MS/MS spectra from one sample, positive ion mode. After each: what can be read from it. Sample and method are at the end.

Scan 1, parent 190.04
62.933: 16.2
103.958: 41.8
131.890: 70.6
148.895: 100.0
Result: Likely inorganic or metal-containing ion. This scan alone may not settle the call. Estimated probability 0.78. RT = 891 s

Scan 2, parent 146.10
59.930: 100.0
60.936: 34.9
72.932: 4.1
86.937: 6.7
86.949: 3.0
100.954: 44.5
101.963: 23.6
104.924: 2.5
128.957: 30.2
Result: Likely inorganic or metal-containing ion. Estimated probability 0.80. RT = 889 s

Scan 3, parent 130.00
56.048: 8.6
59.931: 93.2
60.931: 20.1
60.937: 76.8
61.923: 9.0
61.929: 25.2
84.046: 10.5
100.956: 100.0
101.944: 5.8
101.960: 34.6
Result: Likely inorganic or metal-containing ion. Estimated probability 0.80. RT = 890 s

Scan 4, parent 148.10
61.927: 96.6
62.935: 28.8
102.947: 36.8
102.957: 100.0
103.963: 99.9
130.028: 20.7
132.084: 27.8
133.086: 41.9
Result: Likely inorganic or metal-containing ion. Estimated probability 0.80. RT = 892 s

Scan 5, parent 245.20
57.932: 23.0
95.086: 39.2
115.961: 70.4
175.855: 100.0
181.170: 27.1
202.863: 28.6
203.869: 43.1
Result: Likely inorganic or metal-containing ion. This scan alone may not settle the call. Estimated probability 0.78. RT = 893 s

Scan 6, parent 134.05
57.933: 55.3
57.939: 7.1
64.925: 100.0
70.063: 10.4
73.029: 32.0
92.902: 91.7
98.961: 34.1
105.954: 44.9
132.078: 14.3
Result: Likely inorganic or metal-containing ion. Estimated probability 0.80. RT = 892 s

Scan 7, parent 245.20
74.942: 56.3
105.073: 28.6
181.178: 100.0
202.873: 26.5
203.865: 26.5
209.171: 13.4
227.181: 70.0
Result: Likely inorganic or metal-containing ion. This scan alone may not settle the call. Estimated probability 0.78. RT = 891 s

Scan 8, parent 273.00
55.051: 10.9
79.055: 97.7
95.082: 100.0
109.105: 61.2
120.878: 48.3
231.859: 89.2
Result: Likely inorganic or metal-containing ion. This scan alone may not settle the call. Estimated probability 0.78. RT = 891 s

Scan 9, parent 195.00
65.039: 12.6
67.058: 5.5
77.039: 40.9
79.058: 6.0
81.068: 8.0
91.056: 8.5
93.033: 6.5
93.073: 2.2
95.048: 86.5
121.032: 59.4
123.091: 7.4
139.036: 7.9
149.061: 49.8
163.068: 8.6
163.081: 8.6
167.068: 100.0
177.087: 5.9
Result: Formula: undetermined. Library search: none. RT = 890 s

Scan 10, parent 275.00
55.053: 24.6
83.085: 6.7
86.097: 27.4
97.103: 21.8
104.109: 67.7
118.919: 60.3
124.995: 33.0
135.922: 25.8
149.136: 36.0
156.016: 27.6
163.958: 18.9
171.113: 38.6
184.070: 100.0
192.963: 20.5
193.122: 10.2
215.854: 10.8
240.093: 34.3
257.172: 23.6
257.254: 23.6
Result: Formula: undetermined. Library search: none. RT = 891 s

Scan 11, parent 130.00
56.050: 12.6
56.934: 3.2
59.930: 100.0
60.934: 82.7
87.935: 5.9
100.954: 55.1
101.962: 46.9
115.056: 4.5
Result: Likely inorganic or metal-containing ion. Estimated probability 0.80. RT = 893 s

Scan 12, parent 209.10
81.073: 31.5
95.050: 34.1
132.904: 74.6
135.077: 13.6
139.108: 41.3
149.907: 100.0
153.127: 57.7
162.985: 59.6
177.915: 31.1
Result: Likely inorganic or metal-containing ion. This scan alone may not settle the call. Estimated probability 0.78. RT = 893 s

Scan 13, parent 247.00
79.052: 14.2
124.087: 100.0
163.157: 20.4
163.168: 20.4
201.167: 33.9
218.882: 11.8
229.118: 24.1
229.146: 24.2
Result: Likely inorganic or metal-containing ion. This scan alone may not settle the call. Estimated probability 0.78. RT = 891 s

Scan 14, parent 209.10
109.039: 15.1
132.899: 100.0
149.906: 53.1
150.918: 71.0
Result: Likely inorganic or metal-containing ion. This scan alone may not settle the call. Estimated probability 0.78. RT = 890 s

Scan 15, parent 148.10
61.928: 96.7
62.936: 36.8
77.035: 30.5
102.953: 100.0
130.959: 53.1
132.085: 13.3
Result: Likely inorganic or metal-containing ion. Estimated probability 0.80. RT = 889 s

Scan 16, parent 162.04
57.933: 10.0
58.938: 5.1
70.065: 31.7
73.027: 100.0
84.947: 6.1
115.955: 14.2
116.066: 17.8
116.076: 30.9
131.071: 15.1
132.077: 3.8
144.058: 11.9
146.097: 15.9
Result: Formula: undetermined. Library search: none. RT = 891 s

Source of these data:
Species: Mus musculus
Acquired on: ABI Sciex 5600 TripleTOF
Genotype: Ahr heterozygous (Ahr+/-)
Treatment: none (chow diet)
Material: serum
Sample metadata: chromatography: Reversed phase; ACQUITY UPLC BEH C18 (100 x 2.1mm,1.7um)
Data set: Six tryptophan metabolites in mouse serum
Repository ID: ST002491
